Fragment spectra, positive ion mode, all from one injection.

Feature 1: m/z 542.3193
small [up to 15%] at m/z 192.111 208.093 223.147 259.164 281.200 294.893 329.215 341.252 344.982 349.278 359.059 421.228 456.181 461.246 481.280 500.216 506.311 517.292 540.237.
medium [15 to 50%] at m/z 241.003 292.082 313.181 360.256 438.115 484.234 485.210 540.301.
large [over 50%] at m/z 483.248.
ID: Ion formula probably C26H50NNaO7P+. This scan alone may not settle the call. Retention time: 6.4 min.

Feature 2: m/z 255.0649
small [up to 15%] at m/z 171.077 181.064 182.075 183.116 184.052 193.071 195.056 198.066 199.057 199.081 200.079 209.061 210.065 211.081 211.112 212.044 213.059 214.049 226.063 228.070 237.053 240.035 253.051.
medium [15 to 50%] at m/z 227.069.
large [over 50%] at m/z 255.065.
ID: Ion C15H11O4+, likely [M+H]+ of C15H10O4; structure open. Retention time: 6.5 min.

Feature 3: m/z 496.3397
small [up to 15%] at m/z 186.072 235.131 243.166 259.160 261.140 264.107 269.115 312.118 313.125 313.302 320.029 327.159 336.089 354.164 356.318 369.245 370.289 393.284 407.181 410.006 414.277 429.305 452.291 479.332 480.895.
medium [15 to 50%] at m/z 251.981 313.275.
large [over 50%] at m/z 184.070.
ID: Ion formula probably C24H51NO7P+. Retention time: 6.5 min.

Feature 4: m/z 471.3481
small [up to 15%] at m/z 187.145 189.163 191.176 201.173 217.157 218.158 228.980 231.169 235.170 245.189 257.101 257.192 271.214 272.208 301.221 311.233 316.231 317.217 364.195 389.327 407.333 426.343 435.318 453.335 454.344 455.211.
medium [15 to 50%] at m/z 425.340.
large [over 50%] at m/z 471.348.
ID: Ion formula probably C30H47O4+. Retention time: 6.7 min.

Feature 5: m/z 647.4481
small [up to 15%] at m/z 185.131 205.046 208.096 229.069 [C8H14NaO6+] 242.184 245.154 [C16H21O2+] 247.131 [C13H20NaO3+] 256.083 259.085 269.108 273.110 [C14H18NaO4+] 318.210 333.166 [C17H26NaO5+] 333.212 337.235 350.238 351.183 352.218 369.188 [C17H30NaO7+] 388.215 394.248 452.355 512.302 633.272.
medium [15 to 50%] at m/z 317.209 [C18H30NaO3+] 335.216 336.220.
large [over 50%] at m/z 207.099 [C10H16NaO3+].
ID: Composition C36H64NaO8+; not identified further. This scan alone may not settle the call. Estimated probability 0.91. Retention time: 6.7 min.

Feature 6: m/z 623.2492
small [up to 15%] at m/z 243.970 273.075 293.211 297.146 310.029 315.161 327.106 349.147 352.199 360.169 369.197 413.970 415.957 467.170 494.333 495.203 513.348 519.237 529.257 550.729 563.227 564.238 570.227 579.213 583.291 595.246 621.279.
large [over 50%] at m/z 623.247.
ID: Composition C35H35N4O7+; not identified further. This scan alone may not settle the call. Retention time: 6.8 min.

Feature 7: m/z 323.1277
small [up to 15%] at m/z 177.019 [C9H5O4+ (C11H14 lost)] 177.055 [C10H9O3+ (C10H10O lost)] 202.058 206.095 209.046 217.055 220.069 221.071 237.078 266.139 281.090 292.051 303.068 307.260.
medium [15 to 50%] at m/z 323.125 [C20H19O4+ (precursor)].
large [over 50%] at m/z 219.066 [C12H11O4+ (C8H8 lost)].
ID: Ion C20H19O4+, likely [M+H]+ of C20H18O4; structure open. This scan alone may not settle the call. Estimated probability 0.73. Retention time: 7.2 min.

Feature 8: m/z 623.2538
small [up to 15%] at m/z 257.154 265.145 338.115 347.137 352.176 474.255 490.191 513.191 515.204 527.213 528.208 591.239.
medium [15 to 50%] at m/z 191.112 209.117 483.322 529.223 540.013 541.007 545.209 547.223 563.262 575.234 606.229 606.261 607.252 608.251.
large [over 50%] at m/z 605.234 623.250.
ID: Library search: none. No confident formula. Neutral losses: NH3 to 606.229, C6H6 to 545.209. Retention time: 7.3 min.

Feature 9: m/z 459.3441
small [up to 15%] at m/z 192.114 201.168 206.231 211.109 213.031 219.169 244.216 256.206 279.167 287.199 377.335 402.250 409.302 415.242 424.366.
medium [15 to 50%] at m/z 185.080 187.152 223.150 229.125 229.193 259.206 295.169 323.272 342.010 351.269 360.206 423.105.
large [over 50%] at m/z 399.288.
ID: Ion formula probably C29H47O4+. This scan alone may not settle the call. Retention time: 7.4 min.

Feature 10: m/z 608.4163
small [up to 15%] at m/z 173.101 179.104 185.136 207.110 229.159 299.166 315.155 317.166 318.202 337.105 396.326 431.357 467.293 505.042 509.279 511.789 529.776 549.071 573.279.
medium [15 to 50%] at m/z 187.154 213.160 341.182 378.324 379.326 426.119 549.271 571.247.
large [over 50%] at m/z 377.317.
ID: Ion formula probably C34H58NO8+. This scan alone may not settle the call. Some main peaks are unassigned, so the spectrum may be mixed. Retention time: 7.6 min.

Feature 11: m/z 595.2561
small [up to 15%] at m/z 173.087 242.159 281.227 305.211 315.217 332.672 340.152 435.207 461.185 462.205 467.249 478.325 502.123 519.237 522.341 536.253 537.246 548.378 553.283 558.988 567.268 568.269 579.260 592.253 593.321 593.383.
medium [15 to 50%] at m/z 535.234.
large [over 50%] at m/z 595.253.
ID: Ion formula probably C34H35N4O6+. This scan alone may not settle the call. Retention time: 7.6 min.

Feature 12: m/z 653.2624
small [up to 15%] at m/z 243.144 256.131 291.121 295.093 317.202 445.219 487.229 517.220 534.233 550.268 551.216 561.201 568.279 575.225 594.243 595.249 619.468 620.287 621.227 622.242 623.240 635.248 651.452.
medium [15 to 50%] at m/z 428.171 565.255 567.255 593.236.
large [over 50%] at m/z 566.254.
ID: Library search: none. Candidate ion formulas, none certain: C30H39F2N4O10+ (91% of fragment height); C33H38FN4O9+ (91% of fragment height). Retention time: 7.7 min.

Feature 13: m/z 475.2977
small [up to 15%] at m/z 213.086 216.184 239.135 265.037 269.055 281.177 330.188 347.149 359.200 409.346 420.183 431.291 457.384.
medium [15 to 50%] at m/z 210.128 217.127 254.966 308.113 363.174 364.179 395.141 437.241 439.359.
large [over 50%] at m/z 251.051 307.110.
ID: Ion formula probably C28H44O4P+. This scan alone may not settle the call. Retention time: 7.8 min.

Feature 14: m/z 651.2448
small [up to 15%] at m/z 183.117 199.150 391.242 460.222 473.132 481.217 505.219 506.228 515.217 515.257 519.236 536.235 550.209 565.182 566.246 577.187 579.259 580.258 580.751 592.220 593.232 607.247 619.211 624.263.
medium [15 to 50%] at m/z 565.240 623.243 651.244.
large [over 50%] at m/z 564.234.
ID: Ion formula probably C36H35N4O8+. Retention time: 7.8 min.

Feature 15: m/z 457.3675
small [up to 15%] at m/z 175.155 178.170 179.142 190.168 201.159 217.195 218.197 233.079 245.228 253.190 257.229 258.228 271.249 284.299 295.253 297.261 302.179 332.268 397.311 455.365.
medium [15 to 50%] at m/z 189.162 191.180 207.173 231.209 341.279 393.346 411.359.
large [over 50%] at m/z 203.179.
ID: Composition C30H49O3+; not identified further. Retention time: 7.9 min.

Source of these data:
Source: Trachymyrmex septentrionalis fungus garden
Acquired on: maXis
Sample: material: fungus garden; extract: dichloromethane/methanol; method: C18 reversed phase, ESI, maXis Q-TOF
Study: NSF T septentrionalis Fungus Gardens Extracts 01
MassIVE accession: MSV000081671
